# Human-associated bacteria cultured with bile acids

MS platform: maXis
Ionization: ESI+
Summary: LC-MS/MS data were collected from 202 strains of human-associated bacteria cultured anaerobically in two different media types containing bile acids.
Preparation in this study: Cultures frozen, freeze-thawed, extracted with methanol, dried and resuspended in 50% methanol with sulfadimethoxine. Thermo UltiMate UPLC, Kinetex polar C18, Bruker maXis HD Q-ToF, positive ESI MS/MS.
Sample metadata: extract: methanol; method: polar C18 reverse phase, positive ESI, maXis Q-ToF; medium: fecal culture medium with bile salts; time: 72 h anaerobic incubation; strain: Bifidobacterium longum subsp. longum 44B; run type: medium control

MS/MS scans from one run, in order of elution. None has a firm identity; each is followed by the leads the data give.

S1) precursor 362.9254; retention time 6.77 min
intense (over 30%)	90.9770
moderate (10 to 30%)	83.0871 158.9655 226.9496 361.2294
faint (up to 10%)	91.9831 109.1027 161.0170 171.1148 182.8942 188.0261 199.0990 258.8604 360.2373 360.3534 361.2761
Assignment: Likely inorganic or metal-containing ion. Estimated probability 0.80.

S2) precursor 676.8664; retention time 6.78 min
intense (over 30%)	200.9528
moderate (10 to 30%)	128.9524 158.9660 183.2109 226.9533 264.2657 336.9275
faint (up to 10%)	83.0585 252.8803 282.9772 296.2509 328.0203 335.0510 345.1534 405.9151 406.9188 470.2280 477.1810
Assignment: Likely inorganic or metal-containing ion. A better scan would help confirm this. Estimated probability 0.78.

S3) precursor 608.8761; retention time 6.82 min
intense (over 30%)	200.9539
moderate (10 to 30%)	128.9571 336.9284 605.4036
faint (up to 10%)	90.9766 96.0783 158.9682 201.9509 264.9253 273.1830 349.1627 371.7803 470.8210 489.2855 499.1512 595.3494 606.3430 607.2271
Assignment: Likely inorganic or metal-containing ion. A better scan would help confirm this. Estimated probability 0.76.

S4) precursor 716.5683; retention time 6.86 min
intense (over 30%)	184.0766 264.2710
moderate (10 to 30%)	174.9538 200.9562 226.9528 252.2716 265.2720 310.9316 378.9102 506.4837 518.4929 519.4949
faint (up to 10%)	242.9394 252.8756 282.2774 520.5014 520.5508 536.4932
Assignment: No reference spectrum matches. No confident formula.

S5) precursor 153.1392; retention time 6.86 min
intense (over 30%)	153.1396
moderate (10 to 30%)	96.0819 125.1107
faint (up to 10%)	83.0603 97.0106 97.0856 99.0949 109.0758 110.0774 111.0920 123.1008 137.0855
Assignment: Tentative composition C9H17N2+.

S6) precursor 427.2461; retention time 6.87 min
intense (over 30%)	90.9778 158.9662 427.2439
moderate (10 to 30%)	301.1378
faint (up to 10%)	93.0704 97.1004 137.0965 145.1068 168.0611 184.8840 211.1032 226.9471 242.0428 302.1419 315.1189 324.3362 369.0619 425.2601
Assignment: Tentative composition C24H36NaO5+. A better scan would help confirm this.

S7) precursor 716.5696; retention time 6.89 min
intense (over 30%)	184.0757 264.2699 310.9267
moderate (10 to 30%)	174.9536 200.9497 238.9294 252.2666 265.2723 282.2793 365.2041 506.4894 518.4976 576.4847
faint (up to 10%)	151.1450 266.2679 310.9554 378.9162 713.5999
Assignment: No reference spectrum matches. No confident formula.

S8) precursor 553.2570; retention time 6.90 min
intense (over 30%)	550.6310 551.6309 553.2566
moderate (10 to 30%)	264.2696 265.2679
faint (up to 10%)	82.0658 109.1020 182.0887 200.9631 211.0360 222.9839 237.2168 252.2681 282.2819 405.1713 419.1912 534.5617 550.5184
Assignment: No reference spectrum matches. No confident formula. Fragments with one fitting formula: 109.1020 C8H13+, 82.0658 C5H8N+.

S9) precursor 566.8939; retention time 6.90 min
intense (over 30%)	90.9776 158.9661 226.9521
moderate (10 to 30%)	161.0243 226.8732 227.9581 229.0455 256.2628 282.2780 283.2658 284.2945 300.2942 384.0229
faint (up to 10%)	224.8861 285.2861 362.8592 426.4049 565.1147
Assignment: Likely inorganic or metal-containing ion. A better scan would help confirm this. Estimated probability 0.72.

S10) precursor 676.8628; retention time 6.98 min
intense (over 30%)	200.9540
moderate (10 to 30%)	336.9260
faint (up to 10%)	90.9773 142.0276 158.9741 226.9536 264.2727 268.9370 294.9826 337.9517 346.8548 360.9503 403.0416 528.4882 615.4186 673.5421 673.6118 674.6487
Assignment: Likely inorganic or metal-containing ion. Estimated probability 0.65.
